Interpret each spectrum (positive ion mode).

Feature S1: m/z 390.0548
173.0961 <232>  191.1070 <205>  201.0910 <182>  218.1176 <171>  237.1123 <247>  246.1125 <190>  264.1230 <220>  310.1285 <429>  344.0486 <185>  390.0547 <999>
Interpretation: No formula scored well. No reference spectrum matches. tR 241 s.

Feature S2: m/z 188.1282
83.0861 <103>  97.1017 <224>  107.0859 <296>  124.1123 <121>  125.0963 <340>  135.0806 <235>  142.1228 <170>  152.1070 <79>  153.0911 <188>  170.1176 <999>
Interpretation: [M+H]+ of C9H17NO3; best candidate, uncertain: 9-amino-9-oxononanoic acid, NC(=O)CCCCCCCC(=O)O. tR 244 s.
Fragment ions: 83.0861: C6H11+; 97.1017: C7H13+ (loss of C2H5NO3); 107.0859: C8H11+ (loss of CH7NO3); 124.1123: C8H14N+ (loss of CH2O2 + H2O); 125.0963: C8H13O+ (loss of CH5NO2); 135.0806: C9H11O+ (loss of 2 H2O + NH3); 142.1228: C8H16NO+ (loss of CH2O2); 152.1070: C9H14NO+ (loss of 2 H2O); 153.0911: C9H13O2+ (loss of H2O + NH3); 170.1176: C9H16NO2+ (loss of H2O)
Candidates for C9H17NO3 [M+H]+, with the chance of each: 9-amino-9-oxononanoic acid, NC(=O)CCCCCCCC(=O)O 0.53; 8-amino-7-oxononanoic acid, CC(N)C(=O)CCCCCC(=O)O 0.07; 8-amino-2-methyl-8-oxooctanoic acid, CC(CCCCCC(N)=O)C(=O)O 0.05; other 0.35

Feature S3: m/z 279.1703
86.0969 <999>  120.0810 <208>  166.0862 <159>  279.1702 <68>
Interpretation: [M+H]+ of C15H22N2O3; a weak lead is H-Leu-Phe-OH, CC(C)CC(N)C(=O)NC(Cc1ccccc1)C(=O)O or something close to it. tR 259 s.
Fragment ions: 86.0969: C5H12N+; 120.0810: C8H10N+; 166.0862: C9H12NO2+; 279.1702: precursor
Candidates for C15H22N2O3 [M+H]+, with the chance of each: H-Leu-Phe-OH, CC(C)CC(N)C(=O)NC(Cc1ccccc1)C(=O)O 0.53; H-Ile-Phe, CCC(C)C(N)C(=O)NC(Cc1ccccc1)C(=O)O 0.06; other 0.41

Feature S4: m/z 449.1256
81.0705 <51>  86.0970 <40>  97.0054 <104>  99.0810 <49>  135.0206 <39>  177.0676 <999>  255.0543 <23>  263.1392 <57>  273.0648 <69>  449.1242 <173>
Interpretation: [M+H]+ of C15H31O9P3; best candidate, uncertain: CCC1(COP(C)(=O)OCC2(CC)COP(C)(=O)OC2)COP(C)(=O)OC1. tR 264 s.
Fragment ions: 81.0705: C6H9+; 97.0054: CH6O3P+; 99.0810: C6H11O+; 177.0676: C7H14O3P+; 273.0648: C8H19O6P2+; 449.1242: precursor
Candidates for C15H31O9P3 [M+H]+, with the chance of each: CCC1(COP(C)(=O)OCC2(CC)COP(C)(=O)OC2)COP(C)(=O)OC1 0.67; other 0.33

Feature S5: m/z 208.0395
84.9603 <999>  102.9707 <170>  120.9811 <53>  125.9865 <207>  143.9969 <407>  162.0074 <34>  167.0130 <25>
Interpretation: Likely calcium adduct ion: CaC7H10N3O2+. tR 271 s.

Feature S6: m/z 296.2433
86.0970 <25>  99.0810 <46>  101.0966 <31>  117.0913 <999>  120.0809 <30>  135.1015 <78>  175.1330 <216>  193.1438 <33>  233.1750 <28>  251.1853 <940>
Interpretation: [M+NH4]+ of C14H30O5; best candidate, uncertain: CCOCC(C)OCC(C)OCC(C)OCC(C)O. tR 273 s.
Fragment ions: 99.0810: C6H11O+; 117.0913: C6H13O2+; 135.1015: C6H15O3+; 251.1853: C12H27O5+ (loss of C2H7N)
Candidates for C14H30O5 [M+NH4]+, with the chance of each: CCOCC(C)OCC(C)OCC(C)OCC(C)O 0.62; 2-[2-[2-(2-ethoxypropoxy)propoxy]propoxy]propan-1-ol, CCOC(C)COC(C)COC(C)COC(C)CO 0.06; other 0.32

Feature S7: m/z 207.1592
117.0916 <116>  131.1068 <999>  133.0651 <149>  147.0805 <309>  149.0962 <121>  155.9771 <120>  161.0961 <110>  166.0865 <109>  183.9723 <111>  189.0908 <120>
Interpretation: Likely formula C10H22O4 ([M+H]+, ion C10H23O4+). tR 277 s.

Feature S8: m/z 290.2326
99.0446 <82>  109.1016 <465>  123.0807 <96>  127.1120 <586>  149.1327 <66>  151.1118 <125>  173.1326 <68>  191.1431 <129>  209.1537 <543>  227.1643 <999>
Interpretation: Likely formula C15H28O4 ([M+NH4]+, ion C15H32NO4+). tR 292 s.
Fragment ions: 99.0446: C5H7O2+; 109.1016: C8H13+; 123.0807: C8H11O+; 127.1120: C8H15O+; 149.1327: C11H17+; 151.1118: C10H15O+; 173.1326: C13H17+; 191.1431: C13H19O+ (loss of C2H13NO3); 209.1537: C13H21O2+ (loss of C2H11NO2); 227.1643: C13H23O3+ (loss of C2H9NO)

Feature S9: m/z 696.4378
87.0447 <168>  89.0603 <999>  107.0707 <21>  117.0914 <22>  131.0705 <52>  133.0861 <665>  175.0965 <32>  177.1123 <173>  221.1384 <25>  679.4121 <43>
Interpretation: [M+NH4]+ of C30H62O16, probably HO-PEG15-OH, OCCOCCOCCOCCOCCOCCOCCOCCOCCOCCOCCOCCOCCOCCOCCO. Class: Organooxygen compounds. tR 293 s.
Fragment ions: 87.0447: C4H7O2+; 89.0603: C4H9O2+ (*CCOCCO); 131.0705: C6H11O3+; 133.0861: C6H13O3+ (*CCOCCOCCO); 177.1123: C8H17O4+ (*CCOCCOCCOCCO); 679.4121: C30H63O16+ (loss of NH3)
Candidates for C30H62O16 [M+NH4]+, with the chance of each: HO-PEG15-OH, OCCOCCOCCOCCOCCOCCOCCOCCOCCOCCOCCOCCOCCOCCOCCO 0.89; other 0.11

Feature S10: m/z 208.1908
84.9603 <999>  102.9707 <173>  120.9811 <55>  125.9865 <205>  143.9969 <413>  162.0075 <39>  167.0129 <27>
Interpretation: Tentative composition C10H26NO3+. This spectrum alone may not be enough to confirm it. Some main peaks are unassigned, so the spectrum may be mixed. tR 294 s.

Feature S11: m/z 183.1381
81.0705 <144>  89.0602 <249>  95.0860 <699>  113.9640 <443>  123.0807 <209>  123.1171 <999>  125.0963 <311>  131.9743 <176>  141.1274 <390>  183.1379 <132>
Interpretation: Likely formula C11H18O2 ([M+H]+, ion C11H19O2+). tR 297 s.
Fragment ions: 81.0705: C6H9+; 95.0860: C7H11+ (loss of C4H8O2); 123.0807: C8H11O+ (loss of C3H8O); 123.1171: C9H15+ (loss of C2H4O2); 125.0963: C8H13O+ (loss of C3H6O); 141.1274: C9H17O+ (loss of C2H2O); 183.1379: precursor

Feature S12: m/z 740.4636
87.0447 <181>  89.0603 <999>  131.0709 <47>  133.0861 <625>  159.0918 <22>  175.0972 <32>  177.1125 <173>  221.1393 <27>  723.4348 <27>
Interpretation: [M+NH4]+ of C32H66O17, probably HO-PEG16-OH, OCCOCCOCCOCCOCCOCCOCCOCCOCCOCCOCCOCCOCCOCCOCCOCCO. tR 301 s.
Fragment ions: 87.0447: C4H7O2+; 89.0603: C4H9O2+ (*CCOCCO); 131.0709: C6H11O3+; 133.0861: C6H13O3+ (*CCOCCOCCO); 177.1125: C8H17O4+ (*CCOCCOCCOCCO)
Candidates for C32H66O17 [M+NH4]+, with the chance of each: HO-PEG16-OH, OCCOCCOCCOCCOCCOCCOCCOCCOCCOCCOCCOCCOCCOCCOCCOCCO 0.83; other 0.17

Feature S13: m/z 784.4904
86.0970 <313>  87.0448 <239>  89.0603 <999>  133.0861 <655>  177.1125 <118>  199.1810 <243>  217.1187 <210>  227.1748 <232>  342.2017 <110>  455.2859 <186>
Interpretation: Tentative composition C34H74NO18+. tR 308 s.
Fragment ions: 87.0448: C4H7O2+; 89.0603: C4H9O2+; 133.0861: C6H13O3+; 177.1125: C8H17O4+

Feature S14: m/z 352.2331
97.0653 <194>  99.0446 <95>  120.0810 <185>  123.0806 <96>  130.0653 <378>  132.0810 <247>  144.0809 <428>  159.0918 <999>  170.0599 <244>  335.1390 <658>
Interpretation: Tentative composition C16H34NO7+. This scan alone may not settle the call. tR 312 s.

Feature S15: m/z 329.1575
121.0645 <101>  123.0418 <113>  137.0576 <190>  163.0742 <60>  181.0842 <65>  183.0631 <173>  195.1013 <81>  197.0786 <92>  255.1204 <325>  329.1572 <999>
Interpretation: No formula scored well. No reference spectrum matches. tR 312 s.

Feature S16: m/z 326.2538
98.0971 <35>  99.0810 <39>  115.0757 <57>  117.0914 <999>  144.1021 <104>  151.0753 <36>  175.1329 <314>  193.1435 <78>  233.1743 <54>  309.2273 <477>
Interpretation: [M+NH4]+ of C15H32O6; a weak lead is PPG (5), CC(O)COC(C)COC(C)COC(C)COC(C)CO or something close to it. tR 328 s.
Fragment ions: 115.0757: C6H11O2+; 117.0914: C6H13O2+; 175.1329: C9H19O3+; 193.1435: C9H21O4+; 233.1743: C12H25O4+ (loss of C3H11NO2); 309.2273: C15H33O6+ (loss of NH3)
Candidates for C15H32O6 [M+NH4]+, with the chance of each: PPG (5), CC(O)COC(C)COC(C)COC(C)COC(C)CO 0.33; OCCCOCCCOCCCOCCCOCCCO 0.22; CC(O)COCC(C)OCC(C)OCC(C)OCC(C)O (in silico) 0.06; CC(O)COC(C)COCC(C)OCC(C)OCC(C)O 0.04; CC(O)COCC(C)OC(C)COCC(C)OC(C)CO 0.03; other 0.32

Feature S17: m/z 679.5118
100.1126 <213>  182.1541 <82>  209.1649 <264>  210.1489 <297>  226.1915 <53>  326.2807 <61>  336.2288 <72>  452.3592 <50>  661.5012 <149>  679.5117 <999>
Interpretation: [M+H]+ of C36H66N6O6; a weak lead is O=C1CCCCC(=O)NCCCCCCNC(=O)CCCCC(=O)NCCCCCCNC(=O)CCCCC(=O)NCCCCCCN1 or something close to it. tR 329 s.
Fragment ions: 100.1126: C6H14N+; 182.1541: C11H20NO+; 209.1649: C12H21N2O+; 210.1489: C12H20NO2+; 226.1915: C12H24N3O+; 326.2807: C18H36N3O2+; 336.2288: C18H30N3O3+; 452.3592: C24H46N5O3+; 661.5012: C36H65N6O5+ (loss of H2O); 679.5117: precursor
Candidates for C36H66N6O6 [M+H]+, with the chance of each: O=C1CCCCC(=O)NCCCCCCNC(=O)CCCCC(=O)NCCCCCCNC(=O)CCCCC(=O)NCCCCCCN1 0.35; other 0.65

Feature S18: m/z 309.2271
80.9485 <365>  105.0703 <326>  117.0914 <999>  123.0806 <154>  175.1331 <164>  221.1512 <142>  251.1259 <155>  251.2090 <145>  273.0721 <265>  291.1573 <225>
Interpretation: Tentative composition C15H33O6+. tR 334 s.
Fragment ions: 105.0703: C8H9+; 117.0914: C6H13O2+; 123.0806: C8H11O+; 175.1331: C9H19O3+
Candidates for C15H32O6 [M+H]+, with the chance of each: PPG (5), CC(O)COC(C)COC(C)COC(C)COC(C)CO 0.07; CC(O)COC(C)COCC(C)OCC(C)OCC(C)O 0.03; other 0.90

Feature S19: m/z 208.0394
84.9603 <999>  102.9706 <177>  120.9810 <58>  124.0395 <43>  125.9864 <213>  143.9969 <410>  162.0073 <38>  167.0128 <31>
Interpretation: Likely calcium adduct ion: CaC7H10N3O2+. tR 335 s.

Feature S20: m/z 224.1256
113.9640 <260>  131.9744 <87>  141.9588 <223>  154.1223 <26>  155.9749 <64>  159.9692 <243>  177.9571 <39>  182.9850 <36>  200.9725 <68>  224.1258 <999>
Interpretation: The ion is C10H19NNaO3+. Another ion of the same compound would help confirm this. tR 337 s.

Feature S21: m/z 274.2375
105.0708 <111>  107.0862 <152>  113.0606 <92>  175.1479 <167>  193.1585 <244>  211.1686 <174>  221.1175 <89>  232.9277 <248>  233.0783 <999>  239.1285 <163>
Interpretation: Tentative composition C15H32NO3+. This spectrum alone may not be enough to confirm it. Some main peaks are unassigned, so the spectrum may be mixed. tR 346 s.

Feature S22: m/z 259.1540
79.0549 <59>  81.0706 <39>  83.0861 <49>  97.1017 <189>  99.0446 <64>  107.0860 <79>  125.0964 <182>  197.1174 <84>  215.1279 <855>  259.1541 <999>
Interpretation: [M+H]+ of C13H22O5; best candidate, uncertain: 1,4,7-trioxacyclohexadecane-8,16-dione, O=C1CCCCCCCC(=O)OCCOCCO1. tR 350 s.
Fragment ions: 79.0549: C6H7+; 81.0706: C6H9+; 83.0861: C6H11+; 97.1017: C7H13+; 99.0446: C5H7O2+; 107.0860: C8H11+; 125.0964: C8H13O+; 197.1174: C11H17O3+ (loss of C2H6O2); 215.1279: C11H19O4+ (loss of C2H4O); 259.1541: precursor
Candidates, with the chance of each: 1,4,7-trioxacyclohexadecane-8,16-dione, O=C1CCCCCCCC(=O)OCCOCCO1 as [M+H]+ 0.55; 9-[2-(2-hydroxyethoxy)ethoxy]-9-oxononanoic acid, O=C(O)CCCCCCCC(=O)OCCOCCO as [M+H-H2O]+ 0.05; bis(2-hydroxyethyl) nonanedioate, O=C(CCCCCCCC(=O)OCCO)OCCO as [M+H-H2O]+ 0.04; other 0.36

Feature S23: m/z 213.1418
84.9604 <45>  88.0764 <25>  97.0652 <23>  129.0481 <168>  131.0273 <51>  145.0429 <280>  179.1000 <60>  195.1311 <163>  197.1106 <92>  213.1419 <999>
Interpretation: Neutral losses: H2O to 195.1311. No formula scored well. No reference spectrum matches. tR 358 s.

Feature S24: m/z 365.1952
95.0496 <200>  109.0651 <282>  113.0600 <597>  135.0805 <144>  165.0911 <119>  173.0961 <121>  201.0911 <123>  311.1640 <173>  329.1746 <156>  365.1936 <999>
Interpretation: Neutral losses: 2 H2O to 329.1746, 3 H2O to 311.1640. Candidate ion formulas, none certain: C20H29O6+ (score 0.85, explains 76%). The first would be C20H28O6 as [M+H]+. Under C20H29O6+: fragments: 329.1746 C20H25O4+, 311.1640 C20H23O3+, 201.0911 C13H13O2+, 173.0961 C12H13O+, 165.0911 C10H13O2+, 135.0805 C9H11O+, 113.0600 C6H9O2+, 109.0651 C7H9O+, 95.0496 C6H7O+. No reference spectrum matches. tR 360 s.

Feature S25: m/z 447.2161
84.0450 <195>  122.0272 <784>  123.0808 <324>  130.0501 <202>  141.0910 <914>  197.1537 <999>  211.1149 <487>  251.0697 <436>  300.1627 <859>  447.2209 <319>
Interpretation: Tentative composition C20H35N2O7S+. tR 367 s.
Fragment ions: 84.0450: C4H6NO+; 122.0272: C3H8NO2S+; 123.0808: C8H11O+; 130.0501: C5H8NO3+; 141.0910: C8H13O2+; 197.1537: C12H21O2+; 211.1149: C12H19OS+; 251.0697: C8H15N2O5S+; 300.1627: C15H26NO3S+; 447.2209: precursor

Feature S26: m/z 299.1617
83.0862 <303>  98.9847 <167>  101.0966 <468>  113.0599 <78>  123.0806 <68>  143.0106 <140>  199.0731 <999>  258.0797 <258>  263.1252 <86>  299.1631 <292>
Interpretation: [M+H]+ of C12H27O6P; best candidate, uncertain: Bis(2-butoxyethyl) hydrogen phosphate, CCCCOCCOP(=O)(O)OCCOCCCC. tR 371 s.
Fragment ions: 83.0862: C6H11+; 98.9847: H4O4P+; 101.0966: C6H13O+; 113.0599: C6H9O2+; 123.0806: C8H11O+; 143.0106: C2H8O5P+; 199.0731: C6H16O5P+; 299.1631: precursor
Candidates for C12H27O6P [M+H]+, with the chance of each: Bis(2-butoxyethyl) hydrogen phosphate, CCCCOCCOP(=O)(O)OCCOCCCC 0.58; other 0.42

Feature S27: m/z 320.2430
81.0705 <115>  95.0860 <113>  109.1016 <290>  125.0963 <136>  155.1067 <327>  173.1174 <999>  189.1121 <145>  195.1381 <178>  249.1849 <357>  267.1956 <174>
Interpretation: A weak lead: FA 16:1;O3, C16H30O5, [M+NH4]+. tR 376 s.
Fragment ions: 81.0705: C6H9+; 95.0860: C7H11+; 109.1016: C8H13+; 125.0963: C8H13O+; 155.1067: C9H15O2+; 173.1174: C9H17O3+; 189.1121: C9H17O4+; 249.1849: C16H25O2+ (loss of H9NO3); 267.1956: C16H27O3+ (loss of 2 H2O + NH3)

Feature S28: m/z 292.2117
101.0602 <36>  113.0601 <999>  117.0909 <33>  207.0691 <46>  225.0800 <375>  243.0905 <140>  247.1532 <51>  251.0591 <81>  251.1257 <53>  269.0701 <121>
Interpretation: Likely formula C14H26O5 ([M+NH4]+, ion C14H30NO5+). This scan alone may not settle the call. tR 376 s.
Fragment ions: 113.0601: C6H9O2+

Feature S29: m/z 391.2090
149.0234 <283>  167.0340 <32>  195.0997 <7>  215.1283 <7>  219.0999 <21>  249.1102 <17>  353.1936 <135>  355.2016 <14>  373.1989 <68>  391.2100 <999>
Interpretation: Tentative composition C20H32NaO6+. tR 384 s.
Fragment ions: 149.0234: C8H5O3+; 167.0340: C8H7O4+; 219.0999: C11H16NaO3+; 249.1102: C12H18NaO4+; 353.1936: C17H30NaO6+ (loss of C3H2); 373.1989: C20H30NaO5+ (loss of H2O); 391.2100: precursor

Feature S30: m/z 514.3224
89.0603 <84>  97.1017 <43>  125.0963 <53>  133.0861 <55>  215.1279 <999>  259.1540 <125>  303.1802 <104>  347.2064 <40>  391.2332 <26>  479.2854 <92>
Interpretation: Likely formula C23H44O11 ([M+NH4]+, ion C23H48NO11+). tR 396 s.
Fragment ions: 89.0603: C4H9O2+; 97.1017: C7H13+; 125.0963: C8H13O+; 133.0861: C6H13O3+; 215.1279: C11H19O4+; 259.1540: C13H23O5+; 479.2854: C23H43O10+ (loss of H2O + NH3)
Candidates for C23H44O11 [M+NH4]+, with the chance of each: O=C(O)CCCCCCCC(=O)OCCOCCOCCOCCOCCOCCOCCO (in silico) 0.15; O=C(CCCCCCCC(=O)OCCOCCOCCOCCO)OCCOCCOCCO (in silico) 0.07; other 0.78

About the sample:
Sample origin: Pseudo-nitzschia australis
Mass spectrometer: Q Exactive
This injection: material: cell extract; extract: 20% methanol; method: Q Exactive, positive mode, top5 DDA
Dataset: Pseudonitzschia Cell Extracts 191228
